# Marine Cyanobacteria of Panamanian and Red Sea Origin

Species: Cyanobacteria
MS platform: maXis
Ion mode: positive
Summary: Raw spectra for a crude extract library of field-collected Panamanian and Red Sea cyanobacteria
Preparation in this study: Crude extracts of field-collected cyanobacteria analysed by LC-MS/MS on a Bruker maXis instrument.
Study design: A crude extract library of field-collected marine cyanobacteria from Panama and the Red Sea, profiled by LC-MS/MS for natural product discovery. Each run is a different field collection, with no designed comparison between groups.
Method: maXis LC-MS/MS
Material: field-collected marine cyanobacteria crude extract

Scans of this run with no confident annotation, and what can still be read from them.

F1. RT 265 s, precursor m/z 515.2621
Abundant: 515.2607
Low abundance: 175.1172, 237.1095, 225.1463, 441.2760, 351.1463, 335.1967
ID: Ion C27H40NaO8+, likely [M+Na]+ of C27H40O8; structure open. This ion alone may not settle the call. Estimated probability 0.88.
Assigned peaks: m/z 335.1967 C21H28NaO2+ (loss of C6H12O6); m/z 351.1463 C18H23O7+ (loss of C9H17NaO); m/z 515.2607 precursor

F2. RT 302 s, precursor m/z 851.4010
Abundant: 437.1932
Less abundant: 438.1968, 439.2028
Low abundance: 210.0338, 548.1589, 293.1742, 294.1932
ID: Tentative composition C48H60NaO12+. A better scan would help confirm this. Estimated probability 0.76.

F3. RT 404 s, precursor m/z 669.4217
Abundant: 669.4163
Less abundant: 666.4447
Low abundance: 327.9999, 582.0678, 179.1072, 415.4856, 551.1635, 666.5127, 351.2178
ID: Ion formula C34H62NaO11+; adduct and structure open. This ion alone may not settle the call.

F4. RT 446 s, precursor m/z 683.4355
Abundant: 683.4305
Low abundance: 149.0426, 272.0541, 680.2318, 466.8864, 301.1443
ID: Tentatively CCCCCCCCCc1ccc(OCCOCCOCCOCCOCCOCCOCCOCCOCCOCCO)cc1 (C35H64O11, [M+Na]+). This ion alone may not settle the call. Estimated probability 0.56.
Assigned peaks: m/z 149.0426 C5H9O5+; m/z 683.4305 precursor

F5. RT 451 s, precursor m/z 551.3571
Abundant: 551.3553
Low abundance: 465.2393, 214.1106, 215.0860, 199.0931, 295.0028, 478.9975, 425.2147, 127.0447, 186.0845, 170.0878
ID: Tentative composition C31H51O8+.

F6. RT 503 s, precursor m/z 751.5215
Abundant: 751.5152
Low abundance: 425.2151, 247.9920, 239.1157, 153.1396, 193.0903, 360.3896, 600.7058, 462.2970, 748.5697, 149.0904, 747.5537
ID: Tentative composition C37H76NaO13+. This ion alone may not settle the call.

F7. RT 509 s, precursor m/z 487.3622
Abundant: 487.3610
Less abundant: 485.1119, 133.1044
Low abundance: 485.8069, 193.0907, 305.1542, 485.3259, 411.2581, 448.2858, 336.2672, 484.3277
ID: Tentative composition C25H52NaO7+. This ion alone may not settle the call.

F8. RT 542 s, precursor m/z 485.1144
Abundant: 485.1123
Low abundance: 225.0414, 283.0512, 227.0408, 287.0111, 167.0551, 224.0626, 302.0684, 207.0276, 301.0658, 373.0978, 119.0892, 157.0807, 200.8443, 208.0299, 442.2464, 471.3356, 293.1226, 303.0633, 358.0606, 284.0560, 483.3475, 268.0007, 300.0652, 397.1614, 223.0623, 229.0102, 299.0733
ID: Tentative composition C23H21F3N2NaO3S+. This ion alone may not settle the call. Estimated probability 0.89.
Assigned peaks: m/z 119.0892 C6H15S+; m/z 485.1123 precursor

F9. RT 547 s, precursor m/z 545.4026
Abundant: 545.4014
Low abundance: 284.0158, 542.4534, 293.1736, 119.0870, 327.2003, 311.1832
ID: Tentative composition C28H58NaO8+. This ion alone may not settle the call.

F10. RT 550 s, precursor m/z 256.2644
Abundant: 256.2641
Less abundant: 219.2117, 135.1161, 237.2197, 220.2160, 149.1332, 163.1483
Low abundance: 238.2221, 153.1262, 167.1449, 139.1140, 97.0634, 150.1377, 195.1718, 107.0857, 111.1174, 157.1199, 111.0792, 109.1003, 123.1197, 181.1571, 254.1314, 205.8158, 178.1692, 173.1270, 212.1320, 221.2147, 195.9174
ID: Tentative composition C16H34NO+.

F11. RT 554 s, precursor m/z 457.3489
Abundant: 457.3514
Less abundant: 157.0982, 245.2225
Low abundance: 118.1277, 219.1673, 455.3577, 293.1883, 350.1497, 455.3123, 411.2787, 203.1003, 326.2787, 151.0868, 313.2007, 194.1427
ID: Tentative composition C24H50NaO6+. This ion alone may not settle the call.

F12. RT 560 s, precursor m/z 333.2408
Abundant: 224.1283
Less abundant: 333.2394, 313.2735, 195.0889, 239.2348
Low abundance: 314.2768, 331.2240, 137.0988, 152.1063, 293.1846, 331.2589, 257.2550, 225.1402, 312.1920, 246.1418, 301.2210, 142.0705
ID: Tentative composition C21H33O3+. A better scan would help confirm this. Some main peaks are unassigned, so the spectrum may be mixed.

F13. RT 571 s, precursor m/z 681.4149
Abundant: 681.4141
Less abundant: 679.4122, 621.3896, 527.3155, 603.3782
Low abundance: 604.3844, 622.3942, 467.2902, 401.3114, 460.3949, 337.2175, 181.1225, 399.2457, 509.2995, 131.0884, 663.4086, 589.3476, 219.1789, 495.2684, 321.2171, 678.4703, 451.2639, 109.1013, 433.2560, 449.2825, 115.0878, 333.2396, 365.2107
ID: Tentative composition C42H58NaO6+. This ion alone may not settle the call. Estimated probability 0.87.
Assigned peaks: m/z 109.1013 C8H13+; m/z 181.1225 C11H17O2+; m/z 321.2171 C21H30NaO+; m/z 621.3896 C40H54NaO4+ (loss of C2H4O2); m/z 663.4086 C42H56NaO5+ (loss of H2O)

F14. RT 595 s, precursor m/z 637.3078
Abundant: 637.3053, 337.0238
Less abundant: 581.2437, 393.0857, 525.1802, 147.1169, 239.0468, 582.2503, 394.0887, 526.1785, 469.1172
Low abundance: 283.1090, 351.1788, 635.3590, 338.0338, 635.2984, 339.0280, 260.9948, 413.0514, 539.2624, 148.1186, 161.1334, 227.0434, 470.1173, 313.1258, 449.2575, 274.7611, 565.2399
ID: Tentative composition C33H51O8P2+. Estimated probability 0.58.
Assigned peaks: m/z 147.1169 C11H15+; m/z 161.1334 C12H17+; m/z 393.0857 C15H23O8P2+; m/z 413.0514 C17H19O8P2+; m/z 469.1172 C21H27O8P2+ (loss of C12H24); m/z 525.1802 C25H35O8P2+ (loss of C8H16); m/z 581.2437 C29H43O8P2+ (loss of C4H8); m/z 637.3053 precursor
Structure candidates for C33H50O8P2 [M+H]+, most likely first: CC(C)(C)c1ccc(OP2(=O)OCC3(CO2)COP(=O)(Oc2ccc(C(C)(C)C)cc2C(C)(C)C)OC3)c(C(C)(C)C)c1: 0.47; not listed: 0.53

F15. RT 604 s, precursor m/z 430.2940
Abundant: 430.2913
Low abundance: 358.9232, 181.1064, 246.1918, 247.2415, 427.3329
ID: Tentative composition C24H41NNaO4+. This ion alone may not settle the call.

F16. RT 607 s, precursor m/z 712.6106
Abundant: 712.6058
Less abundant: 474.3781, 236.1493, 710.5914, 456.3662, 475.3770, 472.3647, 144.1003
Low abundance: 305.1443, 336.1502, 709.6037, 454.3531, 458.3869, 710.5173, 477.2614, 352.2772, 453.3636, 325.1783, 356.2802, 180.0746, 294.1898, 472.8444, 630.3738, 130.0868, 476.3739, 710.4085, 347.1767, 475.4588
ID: Tentative composition C42H82NO7+.
Assigned peaks: m/z 130.0868 C6H12NO2+; m/z 144.1003 C7H14NO2+; m/z 236.1493 C10H22NO5+; m/z 294.1898 C13H28NO6+; m/z 356.2802 C20H38NO4+; m/z 454.3531 C26H48NO5+; m/z 456.3662 C26H50NO5+; m/z 458.3869 C26H52NO5+; m/z 472.3647 C26H50NO6+; m/z 474.3781 C26H52NO6+; m/z 712.6058 precursor

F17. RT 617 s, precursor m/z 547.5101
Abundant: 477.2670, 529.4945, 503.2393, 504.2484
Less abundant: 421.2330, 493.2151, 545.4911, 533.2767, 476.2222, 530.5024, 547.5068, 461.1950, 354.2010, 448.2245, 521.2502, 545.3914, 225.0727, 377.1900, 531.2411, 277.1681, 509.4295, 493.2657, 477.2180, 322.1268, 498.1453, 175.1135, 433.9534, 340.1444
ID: Ion formula C36H67O3+; adduct and structure open. This ion alone may not settle the call. Some main peaks are unassigned, so the spectrum may be mixed.

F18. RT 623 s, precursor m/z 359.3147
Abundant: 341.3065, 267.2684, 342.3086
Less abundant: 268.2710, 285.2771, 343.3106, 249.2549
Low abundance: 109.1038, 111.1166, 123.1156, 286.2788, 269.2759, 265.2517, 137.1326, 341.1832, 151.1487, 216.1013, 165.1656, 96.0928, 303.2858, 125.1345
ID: Likely the lipid MG 18:0 (C21H42O4, [M+H]+). Estimated probability 0.71.
Assigned peaks: m/z 111.1166 C8H15+; m/z 123.1156 C9H15+; m/z 137.1326 C10H17+; m/z 151.1487 C11H19+; m/z 165.1656 C12H21+ (loss of C9H22O4); m/z 249.2549 C18H33+ (loss of C3H10O4); m/z 265.2517 C18H33O+ (loss of C3H10O3); m/z 267.2684 C18H35O+ (loss of C3H8O3); m/z 285.2771 C18H37O2+ (loss of C3H6O2); m/z 341.3065 C21H41O3+ (loss of H2O)

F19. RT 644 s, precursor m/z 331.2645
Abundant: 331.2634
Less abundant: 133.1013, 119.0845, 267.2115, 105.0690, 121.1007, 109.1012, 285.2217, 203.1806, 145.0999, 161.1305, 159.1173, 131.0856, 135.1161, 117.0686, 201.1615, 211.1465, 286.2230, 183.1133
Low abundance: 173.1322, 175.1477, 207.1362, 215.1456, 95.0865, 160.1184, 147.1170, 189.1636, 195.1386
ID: Tentatively the lipid FA 20:5 ethyl ester (C22H34O2, [M+H]+). Estimated probability 0.68.
Assigned peaks: m/z 95.0865 C7H11+; m/z 105.0690 C8H9+; m/z 109.1012 C8H13+; m/z 117.0686 C9H9+; m/z 119.0845 C9H11+; m/z 121.1007 C9H13+; m/z 131.0856 C10H11+; m/z 133.1013 C10H13+ (loss of C12H22O2); m/z 135.1161 C10H15+ (loss of C12H20O2); m/z 145.0999 C11H13+ (loss of C11H22O2); m/z 147.1170 C11H15+ (loss of C11H20O2); m/z 159.1173 C12H15+ (loss of C10H20O2); m/z 173.1322 C13H17+ (loss of C9H18O2); m/z 175.1477 C13H19+ (loss of C9H16O2); m/z 189.1636 C14H21+ (loss of C8H14O2); m/z 195.1386 C12H19O2+ (loss of C10H16); m/z 201.1615 C15H21+ (loss of C7H14O2); m/z 203.1806 C15H23+ (loss of C7H12O2); m/z 207.1362 C13H19O2+ (loss of C9H16); m/z 215.1456 C15H19O+ (loss of C7H16O); m/z 267.2115 C20H27+ (loss of C2H8O2); m/z 285.2217 C20H29O+ (loss of C2H6O); m/z 331.2634 precursor
